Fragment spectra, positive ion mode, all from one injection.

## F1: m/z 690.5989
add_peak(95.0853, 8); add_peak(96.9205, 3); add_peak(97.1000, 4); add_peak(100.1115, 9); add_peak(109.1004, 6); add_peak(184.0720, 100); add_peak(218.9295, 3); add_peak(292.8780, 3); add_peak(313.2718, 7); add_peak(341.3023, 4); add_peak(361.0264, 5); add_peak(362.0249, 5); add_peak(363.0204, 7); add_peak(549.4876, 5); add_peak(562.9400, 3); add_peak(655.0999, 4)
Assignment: Low-mass fragments fit 109.1004 C8H13+, 100.1115 C6H14N+, 95.0853 C7H11+. Formula: undetermined. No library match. Retention time: 3534 s.

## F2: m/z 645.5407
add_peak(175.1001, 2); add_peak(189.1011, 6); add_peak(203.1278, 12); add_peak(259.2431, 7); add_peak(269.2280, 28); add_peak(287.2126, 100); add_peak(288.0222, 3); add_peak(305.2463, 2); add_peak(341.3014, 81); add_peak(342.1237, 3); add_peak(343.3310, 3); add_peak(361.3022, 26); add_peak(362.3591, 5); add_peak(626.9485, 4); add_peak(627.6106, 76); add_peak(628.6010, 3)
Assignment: Ion formula probably C41H73O5+. Retention time: 3533 s.

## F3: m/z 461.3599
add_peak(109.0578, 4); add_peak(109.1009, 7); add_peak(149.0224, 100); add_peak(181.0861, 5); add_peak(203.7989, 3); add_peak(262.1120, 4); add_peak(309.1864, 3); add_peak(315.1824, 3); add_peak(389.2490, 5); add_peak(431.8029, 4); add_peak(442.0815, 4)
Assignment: Likely formula C29H48O4 ([M+H]+, ion C29H49O4+). A better scan would help confirm this. (p = 0.86). Retention time: 3577 s.
Peaks:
  149.0224 C8H5O3+
  109.1009 C8H13+
Ranked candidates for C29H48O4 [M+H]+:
  1-O-decyl 2-O-undecyl benzene-1,2-dicarboxylate, CCCCCCCCCCCOC(=O)c1ccccc1C(=O)OCCCCCCCCCC 13%
  2-henicosoxycarbonylbenzoic acid, CCCCCCCCCCCCCCCCCCCCCOC(=O)c1ccccc1C(=O)O 8%
  not listed 79%

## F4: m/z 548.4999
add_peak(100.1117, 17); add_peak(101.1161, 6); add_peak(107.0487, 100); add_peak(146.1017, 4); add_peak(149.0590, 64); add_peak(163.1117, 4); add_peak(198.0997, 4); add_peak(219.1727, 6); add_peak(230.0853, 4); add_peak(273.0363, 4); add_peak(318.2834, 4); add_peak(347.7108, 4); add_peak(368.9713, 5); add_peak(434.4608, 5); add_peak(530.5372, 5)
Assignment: [M+NH4]+ of C35H62O3; a weak lead is Irganox 1076, CCCCCCCCCCCCCCCCCCOC(=O)CCc1cc(C(C)(C)C)c(O)c(C(C)(C)C)c1 or something close to it. (p = 0.62). Retention time: 3552 s.
Peaks:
  219.1727 C15H23O+
  163.1117 C11H15O+
  149.0590 C9H9O2+
  107.0487 C7H7O+
Ranked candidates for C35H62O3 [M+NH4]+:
  Irganox 1076, CCCCCCCCCCCCCCCCCCOC(=O)CCc1cc(C(C)(C)C)c(O)c(C(C)(C)C)c1 20%
  docosyl 3-(3-tert-butyl-4-hydroxyphenyl)propanoate, CCCCCCCCCCCCCCCCCCCCCCOC(=O)CCc1ccc(O)c(C(C)(C)C)c1 3%
  not listed 77%

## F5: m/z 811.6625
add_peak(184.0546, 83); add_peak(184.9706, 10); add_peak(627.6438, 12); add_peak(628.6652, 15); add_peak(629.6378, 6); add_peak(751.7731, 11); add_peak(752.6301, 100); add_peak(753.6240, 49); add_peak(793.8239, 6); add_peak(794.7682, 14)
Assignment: Probably SM 42:3;O2, C47H91N2O6P, as [M+H]+. A better scan would help confirm this. (p = 0.80). Retention time: 3540 s.
Peaks:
  753.6240 C44H86N2O5P+ (loss of C3H6O)
  752.6301 C45H87NO5P+ (loss of C2H5NO)

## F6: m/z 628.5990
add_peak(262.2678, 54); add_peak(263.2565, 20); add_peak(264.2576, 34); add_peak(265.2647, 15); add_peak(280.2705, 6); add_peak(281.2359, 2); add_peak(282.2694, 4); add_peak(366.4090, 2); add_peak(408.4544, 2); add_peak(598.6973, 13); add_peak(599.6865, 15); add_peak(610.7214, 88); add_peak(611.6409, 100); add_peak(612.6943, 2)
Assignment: Composition C42H78NO2+; not identified further. A better scan would help confirm this. Much of the strong signal is not assigned to this ion. Retention time: 3587 s.

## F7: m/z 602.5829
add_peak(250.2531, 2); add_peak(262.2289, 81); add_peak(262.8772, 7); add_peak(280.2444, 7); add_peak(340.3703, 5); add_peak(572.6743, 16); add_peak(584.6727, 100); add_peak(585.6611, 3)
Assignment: Composition C40H76NO2+; not identified further. A better scan would help confirm this. Much of the strong signal is not assigned to this ion. Retention time: 3598 s.

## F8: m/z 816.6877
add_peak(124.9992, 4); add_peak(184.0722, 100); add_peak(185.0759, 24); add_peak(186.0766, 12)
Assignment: A weak lead: SM 41:2;O2, C46H91N2O6P, [M+NH4]+. This ion alone may not settle the call. (p = 0.66). Retention time: 3636 s.
Peaks:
  184.0722 C5H15NO4P+

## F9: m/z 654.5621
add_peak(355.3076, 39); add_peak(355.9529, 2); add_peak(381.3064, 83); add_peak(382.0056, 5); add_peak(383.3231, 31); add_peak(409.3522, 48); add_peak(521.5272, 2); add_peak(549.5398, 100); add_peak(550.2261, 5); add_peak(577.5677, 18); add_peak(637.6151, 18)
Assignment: Composition C39H76NO6+; not identified further. A better scan would help confirm this. Retention time: 3649 s.

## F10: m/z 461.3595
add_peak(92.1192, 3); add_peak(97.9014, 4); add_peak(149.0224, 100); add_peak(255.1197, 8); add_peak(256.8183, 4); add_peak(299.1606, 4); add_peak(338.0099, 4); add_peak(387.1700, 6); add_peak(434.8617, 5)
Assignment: Likely formula C29H48O4 ([M+H]+, ion C29H49O4+). (p = 0.90). Retention time: 3652 s.
Peaks:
  149.0224 C8H5O3+
Ranked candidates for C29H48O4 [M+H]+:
  1-O-decyl 2-O-undecyl benzene-1,2-dicarboxylate, CCCCCCCCCCCOC(=O)c1ccccc1C(=O)OCCCCCCCCCC 16%
  2-henicosoxycarbonylbenzoic acid, CCCCCCCCCCCCCCCCCCCCCOC(=O)c1ccccc1C(=O)O 10%
  2-O-heptan-2-yl 1-O-tetradecyl benzene-1,2-dicarboxylate, CCCCCCCCCCCCCCOC(=O)c1ccccc1C(=O)OC(C)CCCCC 3%
  not listed 71%

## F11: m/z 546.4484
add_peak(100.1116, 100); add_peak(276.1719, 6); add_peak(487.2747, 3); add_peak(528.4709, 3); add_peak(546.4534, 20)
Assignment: Ion formula probably C34H60NO4+. (p = 0.77). Retention time: 3529 s.
Peaks:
  546.4534 C34H60NO4+ precursor
  100.1116 C6H14N+

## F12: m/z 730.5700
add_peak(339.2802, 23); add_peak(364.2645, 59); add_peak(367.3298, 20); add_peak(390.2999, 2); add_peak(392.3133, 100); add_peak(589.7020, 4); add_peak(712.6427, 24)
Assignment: Composition C41H81NO7P+; not identified further. Class: Glycerophospholipids. A better scan would help confirm this. (p = 0.97). Retention time: 3584 s.
Peaks:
  392.3133 C24H42NO3+

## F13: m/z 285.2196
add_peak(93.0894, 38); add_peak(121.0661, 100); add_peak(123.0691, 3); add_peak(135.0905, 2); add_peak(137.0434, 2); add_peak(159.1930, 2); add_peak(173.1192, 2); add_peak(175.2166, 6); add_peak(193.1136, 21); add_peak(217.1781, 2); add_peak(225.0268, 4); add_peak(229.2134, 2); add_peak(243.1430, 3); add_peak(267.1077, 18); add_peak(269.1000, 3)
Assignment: Composition C20H29O+; not identified further. A better scan would help confirm this. Retention time: 3521 s.

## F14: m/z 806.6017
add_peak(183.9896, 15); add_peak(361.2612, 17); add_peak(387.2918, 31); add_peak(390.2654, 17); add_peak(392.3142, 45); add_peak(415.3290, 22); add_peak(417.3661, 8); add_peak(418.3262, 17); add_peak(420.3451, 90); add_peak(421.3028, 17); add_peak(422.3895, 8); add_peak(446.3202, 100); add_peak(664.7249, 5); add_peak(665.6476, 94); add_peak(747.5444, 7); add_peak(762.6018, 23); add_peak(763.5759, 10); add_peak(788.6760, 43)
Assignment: Ion formula probably C47H85NO7P+. A better scan would help confirm this. Retention time: 3564 s.

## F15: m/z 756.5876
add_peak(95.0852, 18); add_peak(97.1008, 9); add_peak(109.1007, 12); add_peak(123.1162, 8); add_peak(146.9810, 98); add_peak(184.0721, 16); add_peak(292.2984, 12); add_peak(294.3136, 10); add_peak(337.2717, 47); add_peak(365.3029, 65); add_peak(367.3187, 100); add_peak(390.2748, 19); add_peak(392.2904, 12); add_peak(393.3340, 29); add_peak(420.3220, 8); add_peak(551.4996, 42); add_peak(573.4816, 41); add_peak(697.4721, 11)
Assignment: Ion formula probably C43H83NO7P+. (p = 0.69). Retention time: 3590 s.
Peaks:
  551.4996 C35H67O4+
  420.3220 C22H47NO4P+
  393.3340 C25H45O3+
  392.2904 C20H43NO4P+
  390.2748 C20H41NO4P+
  367.3187 C23H43O3+
  365.3029 C23H41O3+
  337.2717 C21H37O3+
  294.3136 C20H40N+
  292.2984 C20H38N+
  184.0721 C5H15NO4P+
  123.1162 C9H15+
  109.1007 C8H13+
  97.1008 C7H13+
  95.0852 C7H11+

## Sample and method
Sample origin: Mus musculus
Instrument: LTQ Orbitrap Velos Pro
Material: lung
Method: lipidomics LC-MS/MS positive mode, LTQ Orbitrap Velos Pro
Time: 1 days
Study: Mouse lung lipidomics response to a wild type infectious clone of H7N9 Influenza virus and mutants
